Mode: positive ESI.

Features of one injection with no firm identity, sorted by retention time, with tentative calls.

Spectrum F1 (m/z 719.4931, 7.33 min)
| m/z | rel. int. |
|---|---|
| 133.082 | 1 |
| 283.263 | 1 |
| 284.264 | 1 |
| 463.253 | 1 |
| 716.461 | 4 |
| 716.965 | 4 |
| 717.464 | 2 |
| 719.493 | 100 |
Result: Ion formula probably C36H72NaO12+.

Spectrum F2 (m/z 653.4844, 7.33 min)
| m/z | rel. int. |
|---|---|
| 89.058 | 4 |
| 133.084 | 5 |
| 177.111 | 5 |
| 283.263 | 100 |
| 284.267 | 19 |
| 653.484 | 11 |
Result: Ion formula probably C34H69O11+. This scan alone may not settle the call. Estimated probability 0.78.
Candidates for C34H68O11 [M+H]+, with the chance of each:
CCCCCCCCCCCCCCCC(=O)OCCOCCOCCOCCOCCOCCOCCOCCOCCO, p=10%
none of these, p=90%
Fragment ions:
177.111 = C8H17O4+
283.263 = C18H35O2+
653.484 = C34H69O11+ precursor

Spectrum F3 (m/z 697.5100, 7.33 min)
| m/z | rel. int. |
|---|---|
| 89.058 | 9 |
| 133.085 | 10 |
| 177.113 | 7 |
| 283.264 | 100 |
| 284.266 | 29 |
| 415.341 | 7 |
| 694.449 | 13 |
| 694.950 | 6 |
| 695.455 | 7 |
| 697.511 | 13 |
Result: Ion formula probably C36H73O12+. Another ion of the same compound would help confirm this.

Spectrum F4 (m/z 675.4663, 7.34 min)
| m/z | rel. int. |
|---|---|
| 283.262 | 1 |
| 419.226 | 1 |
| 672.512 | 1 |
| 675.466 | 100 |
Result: Likely formula C34H68O11 ([M+Na]+, ion C34H68NaO11+). Likely class: Fatty Acyls. This scan alone may not settle the call. Estimated probability 0.73.
Candidates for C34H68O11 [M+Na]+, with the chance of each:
CCCCCCCCCCCCCCCC(=O)OCCOCCOCCOCCOCCOCCOCCOCCOCCO, p=35%
none of these, p=65%
Fragment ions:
283.262 = C18H35O2+
419.226 = C18H36NaO9+
675.466 = C34H68NaO11+ precursor

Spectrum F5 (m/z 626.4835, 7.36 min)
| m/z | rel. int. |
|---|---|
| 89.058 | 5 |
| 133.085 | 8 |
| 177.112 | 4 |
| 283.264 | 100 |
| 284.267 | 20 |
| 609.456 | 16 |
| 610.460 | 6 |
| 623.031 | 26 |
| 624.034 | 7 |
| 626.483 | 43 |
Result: Likely CCCCCCCCCCCCCCCC(=O)OCCOCCOCCOCCOCCOCCOCCOCCO or a close isomer (C32H64O10, [M+NH4]+). Likely class: Fatty Acyls. Estimated probability 0.70.
Candidates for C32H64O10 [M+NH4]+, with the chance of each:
CCCCCCCCCCCCCCCC(=O)OCCOCCOCCOCCOCCOCCOCCOCCO, p=70%
none of these, p=30%
Fragment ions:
133.085 = C6H13O3+
177.112 = C8H17O4+
283.264 = C18H35O2+
609.456 = C32H65O10+ (NH3 lost)
626.483 = C32H68NO10+ precursor

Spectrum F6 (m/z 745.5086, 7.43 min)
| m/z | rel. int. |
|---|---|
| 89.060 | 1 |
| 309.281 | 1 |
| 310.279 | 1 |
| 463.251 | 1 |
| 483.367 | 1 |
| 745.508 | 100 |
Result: Likely formula C38H74O12 ([M+Na]+, ion C38H74NaO12+). Likely class: Fatty Acyls. This scan alone may not settle the call. Estimated probability 0.89.
Candidates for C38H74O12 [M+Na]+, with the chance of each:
CCCCCCCCC=CCCCCCCCC(=O)OCCOCCOCCOCCOCCOCCOCCOCCOCCOCCO (in silico), p=17%
none of these, p=83%
Fragment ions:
89.060 = C4H9O2+
463.251 = C20H40NaO10+
745.508 = C38H74NaO12+ precursor

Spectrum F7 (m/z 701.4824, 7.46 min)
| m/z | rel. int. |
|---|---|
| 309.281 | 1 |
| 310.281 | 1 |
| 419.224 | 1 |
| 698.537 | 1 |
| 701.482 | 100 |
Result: Ion formula probably C36H70NaO11+. This scan alone may not settle the call.

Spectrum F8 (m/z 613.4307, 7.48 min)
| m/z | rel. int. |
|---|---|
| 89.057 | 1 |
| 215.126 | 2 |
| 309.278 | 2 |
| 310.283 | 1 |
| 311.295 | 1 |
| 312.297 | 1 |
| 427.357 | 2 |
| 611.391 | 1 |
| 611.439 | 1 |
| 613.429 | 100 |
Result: Likely formula C32H62O9 ([M+Na]+, ion C32H62NaO9+). This scan alone may not settle the call. Estimated probability 0.75.
Candidates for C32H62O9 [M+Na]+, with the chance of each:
CCCCCCCCC=CCCCCCCCC(=O)OCCOCCOCCOCCOCCOCCOCCO (in silico), p=13%
none of these, p=87%
Fragment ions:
215.126 = C9H20NaO4+
309.278 = C20H37O2+
311.295 = C20H39O2+
427.357 = C29H47O2+ (C3H15NaO7 lost)
613.429 = C32H62NaO9+ precursor
